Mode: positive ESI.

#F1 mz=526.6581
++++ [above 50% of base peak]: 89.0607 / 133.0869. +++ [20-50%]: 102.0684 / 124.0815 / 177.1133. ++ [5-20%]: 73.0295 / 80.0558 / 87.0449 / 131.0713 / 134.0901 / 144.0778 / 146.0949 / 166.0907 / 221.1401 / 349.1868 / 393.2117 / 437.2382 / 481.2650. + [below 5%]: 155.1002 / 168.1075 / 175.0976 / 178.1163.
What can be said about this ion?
Low-mass fragments fit 89.0607 C4H9O2+, 87.0449 C4H7O2+, 73.0295 C3H5O2+. Often a marker: 89.0607 (polyethylene glycol unit); isomers are possible. Retention time: 4.9 min.

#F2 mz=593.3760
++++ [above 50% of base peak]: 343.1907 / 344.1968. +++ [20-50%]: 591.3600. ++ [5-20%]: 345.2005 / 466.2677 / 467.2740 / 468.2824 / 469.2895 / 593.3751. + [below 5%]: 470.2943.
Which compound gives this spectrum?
Ranked ion formulas (unconfirmed): C37H54O4P+ 0.09. Retention time: 4.7 min.

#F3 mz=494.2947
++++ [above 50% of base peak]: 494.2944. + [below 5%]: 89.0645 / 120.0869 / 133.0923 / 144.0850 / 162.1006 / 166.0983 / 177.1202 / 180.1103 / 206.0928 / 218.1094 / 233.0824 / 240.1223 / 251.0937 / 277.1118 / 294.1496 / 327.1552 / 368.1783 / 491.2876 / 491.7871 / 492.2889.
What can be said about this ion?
Best ion formula, uncertain: C27H44NO5S+. This scan alone may not settle the call. Retention time: 4.4 min.

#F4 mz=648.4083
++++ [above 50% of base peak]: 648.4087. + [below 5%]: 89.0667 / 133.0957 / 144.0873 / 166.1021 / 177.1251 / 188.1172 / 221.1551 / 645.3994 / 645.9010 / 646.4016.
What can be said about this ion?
Not annotated. Retention time: 4.7 min.

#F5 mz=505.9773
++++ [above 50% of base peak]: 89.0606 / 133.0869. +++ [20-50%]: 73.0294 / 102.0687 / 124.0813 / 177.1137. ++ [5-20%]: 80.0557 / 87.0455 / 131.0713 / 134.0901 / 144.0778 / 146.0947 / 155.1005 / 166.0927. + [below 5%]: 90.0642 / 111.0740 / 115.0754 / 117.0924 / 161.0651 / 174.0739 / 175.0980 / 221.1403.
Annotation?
Low-mass fragments fit 89.0606 C4H9O2+, 87.0455 C4H7O2+, 73.0294 C3H5O2+. Often a marker: 89.0606 (polyethylene glycol unit); isomers are possible. Retention time: 4.9 min.

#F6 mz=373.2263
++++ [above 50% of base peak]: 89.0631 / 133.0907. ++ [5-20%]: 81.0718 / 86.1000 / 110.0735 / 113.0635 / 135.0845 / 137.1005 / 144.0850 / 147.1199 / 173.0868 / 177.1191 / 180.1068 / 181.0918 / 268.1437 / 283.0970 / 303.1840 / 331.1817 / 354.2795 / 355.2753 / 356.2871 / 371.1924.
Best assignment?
Neutral losses: C3H6 to 331.1817. Low-mass fragments fit 81.0718 C6H9+. Retention time: 4.1 min.

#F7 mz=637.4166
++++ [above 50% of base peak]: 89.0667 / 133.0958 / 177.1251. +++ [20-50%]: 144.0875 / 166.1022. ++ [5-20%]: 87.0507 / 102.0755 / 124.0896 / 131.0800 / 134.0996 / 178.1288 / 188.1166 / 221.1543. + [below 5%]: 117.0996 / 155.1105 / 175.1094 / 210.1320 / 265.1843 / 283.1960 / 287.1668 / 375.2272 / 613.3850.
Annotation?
Likely formula C18H29NO3 ([2M+Na]+, ion C36H58N2NaO6+). This ion alone may not settle the call. (p = 0.73). Retention time: 4.7 min.
Peak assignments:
- 221.1543: C14H21O2+
- 133.0958: C5H13N2O2+

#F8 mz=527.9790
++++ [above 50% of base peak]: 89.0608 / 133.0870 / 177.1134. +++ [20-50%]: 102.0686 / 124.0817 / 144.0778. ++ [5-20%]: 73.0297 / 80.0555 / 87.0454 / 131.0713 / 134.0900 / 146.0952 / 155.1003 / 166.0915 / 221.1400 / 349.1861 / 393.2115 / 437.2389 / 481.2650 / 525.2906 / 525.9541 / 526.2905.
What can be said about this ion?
Low-mass fragments fit 89.0608 C4H9O2+, 87.0454 C4H7O2+, 73.0297 C3H5O2+. Often a marker: 89.0608 (polyethylene glycol unit); isomers are possible. Retention time: 4.9 min.

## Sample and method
Sample origin: Homo sapiens
MS platform: maXis
Method: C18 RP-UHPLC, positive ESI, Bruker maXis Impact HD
Material: feces (swab extract)
Extract: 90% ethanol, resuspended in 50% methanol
Data set: feeding study
Accession: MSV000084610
